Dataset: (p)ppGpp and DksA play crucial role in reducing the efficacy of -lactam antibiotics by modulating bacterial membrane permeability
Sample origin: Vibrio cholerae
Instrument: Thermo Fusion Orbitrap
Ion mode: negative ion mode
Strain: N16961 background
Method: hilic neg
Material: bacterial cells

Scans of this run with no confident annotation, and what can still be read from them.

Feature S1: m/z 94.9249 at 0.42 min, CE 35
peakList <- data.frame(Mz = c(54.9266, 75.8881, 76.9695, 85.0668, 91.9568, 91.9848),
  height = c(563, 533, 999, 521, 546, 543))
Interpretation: Reads as inorganic or metal-containing ion. (p = 0.65)

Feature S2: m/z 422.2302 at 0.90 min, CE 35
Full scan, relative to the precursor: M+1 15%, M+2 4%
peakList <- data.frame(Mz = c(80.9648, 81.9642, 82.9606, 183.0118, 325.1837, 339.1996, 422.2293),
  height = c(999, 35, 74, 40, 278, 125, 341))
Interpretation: Ion C20H37O7S-, likely [M-H]- of C20H38O7S; structure open. The selected precursor is its M+1 isotope peak. (p = 0.91)

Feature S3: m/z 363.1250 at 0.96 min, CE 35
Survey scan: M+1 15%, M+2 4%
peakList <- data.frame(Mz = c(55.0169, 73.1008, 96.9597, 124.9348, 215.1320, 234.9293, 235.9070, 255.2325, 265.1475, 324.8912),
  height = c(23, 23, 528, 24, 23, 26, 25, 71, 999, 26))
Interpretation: Tentative composition C12H28O8PS-. (p = 0.59).
Peak assignments: 96.9597: HO4S-; 265.1475: C12H25O4S- loss of H3PO4

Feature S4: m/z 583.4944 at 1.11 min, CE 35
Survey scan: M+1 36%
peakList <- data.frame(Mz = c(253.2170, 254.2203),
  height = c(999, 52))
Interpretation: Ion C35H67O6-, likely [M+HCOO]- of C34H66O4; structure open. This ion alone may not settle the call. (p = 0.82).
Peak assignments: 253.2170: C16H29O2-

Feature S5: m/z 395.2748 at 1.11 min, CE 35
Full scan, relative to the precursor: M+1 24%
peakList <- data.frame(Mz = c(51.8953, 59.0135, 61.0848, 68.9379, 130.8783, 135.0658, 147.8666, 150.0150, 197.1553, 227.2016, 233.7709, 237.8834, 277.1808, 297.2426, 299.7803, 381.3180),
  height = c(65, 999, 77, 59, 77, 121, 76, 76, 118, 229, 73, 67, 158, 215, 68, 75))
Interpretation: No annotation.

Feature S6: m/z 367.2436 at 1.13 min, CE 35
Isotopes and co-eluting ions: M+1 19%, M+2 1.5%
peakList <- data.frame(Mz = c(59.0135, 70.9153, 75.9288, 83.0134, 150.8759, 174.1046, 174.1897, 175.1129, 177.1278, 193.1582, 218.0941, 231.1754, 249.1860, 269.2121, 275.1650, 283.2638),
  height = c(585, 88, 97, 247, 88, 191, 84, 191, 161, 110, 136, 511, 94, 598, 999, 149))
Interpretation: Unassigned.

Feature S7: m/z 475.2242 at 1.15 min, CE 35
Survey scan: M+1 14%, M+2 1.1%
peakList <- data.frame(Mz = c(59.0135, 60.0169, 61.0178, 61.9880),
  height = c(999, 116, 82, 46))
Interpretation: Tentative composition C26H33O8-. The selected precursor is its M+2 isotope peak. (p = 0.51)

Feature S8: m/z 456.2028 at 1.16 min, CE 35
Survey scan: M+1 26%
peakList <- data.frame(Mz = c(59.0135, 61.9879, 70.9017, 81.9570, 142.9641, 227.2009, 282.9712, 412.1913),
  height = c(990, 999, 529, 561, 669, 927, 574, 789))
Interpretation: Tentative composition C25H30NO7-.

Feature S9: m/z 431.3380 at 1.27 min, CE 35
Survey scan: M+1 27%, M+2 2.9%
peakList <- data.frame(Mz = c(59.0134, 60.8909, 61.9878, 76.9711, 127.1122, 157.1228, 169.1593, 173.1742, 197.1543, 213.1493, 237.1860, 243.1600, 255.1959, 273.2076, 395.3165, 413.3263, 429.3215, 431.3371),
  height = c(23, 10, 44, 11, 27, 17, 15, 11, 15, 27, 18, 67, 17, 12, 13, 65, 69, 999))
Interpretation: The ion is C24H47O6-. (p = 0.99).
Peak assignments: 59.0134: C2H3O2-; 127.1122: C8H15O-; 157.1228: C9H17O2-; 169.1593: C11H21O-; 197.1543: C12H21O2-; 213.1493: C12H21O3-; 237.1860: C15H25O2- loss of C9H22O4; 243.1600: C13H23O4- loss of C11H24O2; 255.1959: C15H27O3- loss of C9H20O3; 395.3165: C24H43O4- loss of 2 H2O; 413.3263: C24H45O5- loss of H2O; 431.3371: precursor

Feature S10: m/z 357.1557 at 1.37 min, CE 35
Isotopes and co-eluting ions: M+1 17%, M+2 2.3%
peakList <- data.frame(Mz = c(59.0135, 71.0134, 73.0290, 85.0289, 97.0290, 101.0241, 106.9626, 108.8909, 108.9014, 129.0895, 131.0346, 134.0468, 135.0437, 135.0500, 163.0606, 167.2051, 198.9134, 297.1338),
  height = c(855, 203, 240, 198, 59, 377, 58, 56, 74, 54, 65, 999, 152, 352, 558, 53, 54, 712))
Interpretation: The ion is C17H25O8-. (p = 0.99).
Chance of each structure for C15H22O6 [M+CH3COO]-: 2-[2-(4-methoxyphenyl)ethoxy]-6-methyloxane-3,4,5-triol, COc1ccc(CCOC2OC(C)C(O)C(O)C2O)cc1 27%; other 73%
Peak assignments: 59.0135: C2H3O2-; 71.0134: C3H3O2-; 73.0290: C3H5O2-; 85.0289: C4H5O2-; 97.0290: C5H5O2-; 101.0241: C4H5O3-; 131.0346: C5H7O4-; 163.0606: C6H11O5- loss of C11H14O3; 297.1338: C15H21O6- loss of C2H4O2

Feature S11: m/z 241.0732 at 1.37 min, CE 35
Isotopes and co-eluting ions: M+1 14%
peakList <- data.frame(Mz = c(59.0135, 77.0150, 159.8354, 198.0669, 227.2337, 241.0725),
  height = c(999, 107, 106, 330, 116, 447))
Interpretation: Likely lumichrome, Cc1cc2nc3[nH]c(=O)[nH]c(=O)c3nc2cc1C (C12H10N4O2, [M-H]-). (p = 0.72).
Chance of each structure for C12H10N4O2 [M-H]-: lumichrome, Cc1cc2nc3[nH]c(=O)[nH]c(=O)c3nc2cc1C 72%; other 28%
Peak assignments: 59.0135: C2H3O2- loss of C10H6N4; 77.0150: C4HN2- loss of C8H8N2O2; 198.0669: C11H8N3O- loss of HNCO; 241.0725: precursor

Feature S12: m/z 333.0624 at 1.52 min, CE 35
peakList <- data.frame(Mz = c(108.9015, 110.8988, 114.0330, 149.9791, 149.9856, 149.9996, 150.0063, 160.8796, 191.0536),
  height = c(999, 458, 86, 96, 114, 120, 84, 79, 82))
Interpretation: Reads as inorganic or metal-containing ion. (p = 0.65) The spectrum may be mixed.

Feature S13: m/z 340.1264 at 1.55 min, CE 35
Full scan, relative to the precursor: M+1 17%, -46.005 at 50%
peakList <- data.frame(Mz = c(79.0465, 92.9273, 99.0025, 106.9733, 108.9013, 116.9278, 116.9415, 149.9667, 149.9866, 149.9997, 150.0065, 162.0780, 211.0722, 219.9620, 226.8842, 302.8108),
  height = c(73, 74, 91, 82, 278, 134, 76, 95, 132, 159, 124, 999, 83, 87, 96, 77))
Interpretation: Tentative composition C13H18N5O6-. (p = 0.61).
Peak assignments: 162.0780: C7H8N5- loss of C6H10O6; 211.0722: C9H11N2O4- loss of C4H7N3O2

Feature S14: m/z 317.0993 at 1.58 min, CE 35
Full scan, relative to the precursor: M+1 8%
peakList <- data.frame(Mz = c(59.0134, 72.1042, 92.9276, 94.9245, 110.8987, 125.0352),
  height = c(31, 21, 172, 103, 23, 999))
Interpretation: Tentative composition C12H17N2O8-. (p = 0.74).
Peak assignments: 125.0352: C5H5N2O2- loss of C7H12O6

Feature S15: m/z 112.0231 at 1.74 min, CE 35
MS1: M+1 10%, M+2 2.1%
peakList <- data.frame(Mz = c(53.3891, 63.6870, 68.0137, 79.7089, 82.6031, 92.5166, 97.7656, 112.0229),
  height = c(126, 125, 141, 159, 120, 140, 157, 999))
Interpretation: Tentative composition C4H3N2O2-. The selected precursor is its M+1 isotope peak.
